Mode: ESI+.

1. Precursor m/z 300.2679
{"peakList": [[55.055, 100, "C4H7+"], [56.049, 13, "C3H6N+"], [57.072, 24], [61.011, 11], [69.072, 45], [91.055, 81, "C7H7+"], [94.063, 13, "C6H8N+"], [96.080, 65, "C6H10N+"], [115.056, 15], [118.061, 12], [119.067, 10], [132.079, 11, "C9H10N+"], [135.105, 11], [148.116, 17], [150.128, 14, "C10H16N+"], [160.117, 32], [187.127, 12], [300.267, 36, "C21H34N+ precursor"]]}
Annotation?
Tentative composition C21H34N+. Another ion of the same compound would help confirm this. RT 2.2 min.

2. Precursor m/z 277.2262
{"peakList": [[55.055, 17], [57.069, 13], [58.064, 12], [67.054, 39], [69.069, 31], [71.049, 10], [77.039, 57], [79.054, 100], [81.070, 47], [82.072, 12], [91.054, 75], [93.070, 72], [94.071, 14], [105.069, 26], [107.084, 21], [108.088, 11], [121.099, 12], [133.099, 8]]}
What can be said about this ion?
Formula candidates: C17H29N2O+ (81% of fragment height). Fragments with one fitting formula: 93.070 C7H9+, 91.054 C7H7+, 81.070 C6H9+, 77.039 C6H5+, 69.069 C5H9+, 67.054 C5H7+, 58.064 C3H8N+, 57.069 C4H9+, 55.055 C4H7+. RT 2.3 min.

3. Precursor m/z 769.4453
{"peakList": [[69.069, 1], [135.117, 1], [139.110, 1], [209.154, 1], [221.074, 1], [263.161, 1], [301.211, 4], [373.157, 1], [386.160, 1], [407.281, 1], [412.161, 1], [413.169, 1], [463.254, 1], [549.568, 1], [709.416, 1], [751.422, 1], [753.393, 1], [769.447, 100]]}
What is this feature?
Fragments with one fitting formula: 135.117 C10H15+, 69.069 C5H9+. RT 2.8 min.

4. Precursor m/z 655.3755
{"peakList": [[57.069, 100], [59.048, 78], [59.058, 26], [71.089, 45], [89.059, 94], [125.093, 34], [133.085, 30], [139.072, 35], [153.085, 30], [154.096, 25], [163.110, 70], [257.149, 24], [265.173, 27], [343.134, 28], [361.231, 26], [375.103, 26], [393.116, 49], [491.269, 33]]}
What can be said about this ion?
Fragments with one fitting formula: 89.059 C4H9O2+, 59.048 C3H7O+, 57.069 C4H9+. RT 3.0 min.

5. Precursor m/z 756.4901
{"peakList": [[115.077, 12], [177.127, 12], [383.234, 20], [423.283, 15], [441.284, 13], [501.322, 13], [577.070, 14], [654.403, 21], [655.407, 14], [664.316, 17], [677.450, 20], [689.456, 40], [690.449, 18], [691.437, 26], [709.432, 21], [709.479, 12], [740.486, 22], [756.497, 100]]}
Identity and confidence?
Formula candidates: C40H70NO12+ (86% of fragment height). Fragments with one fitting formula: 115.077 C6H11O2+. RT 3.1 min.

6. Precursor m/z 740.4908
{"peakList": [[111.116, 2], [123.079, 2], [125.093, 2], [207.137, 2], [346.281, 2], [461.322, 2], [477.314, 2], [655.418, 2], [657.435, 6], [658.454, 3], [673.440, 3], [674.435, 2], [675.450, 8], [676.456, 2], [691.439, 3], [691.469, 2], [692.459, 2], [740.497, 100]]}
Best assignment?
Fragments with one fitting formula: 111.116 C8H15+. RT 3.3 min.

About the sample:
Organism: Antarctic bacteria
Mass spectrometer: Agilent QTOF
Study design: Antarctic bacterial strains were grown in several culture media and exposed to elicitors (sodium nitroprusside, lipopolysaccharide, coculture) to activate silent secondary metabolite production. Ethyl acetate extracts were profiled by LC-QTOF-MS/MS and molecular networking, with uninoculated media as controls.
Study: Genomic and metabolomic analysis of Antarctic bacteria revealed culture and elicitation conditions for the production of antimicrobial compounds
Tags: Metabolome, Antarctic, Bacteria
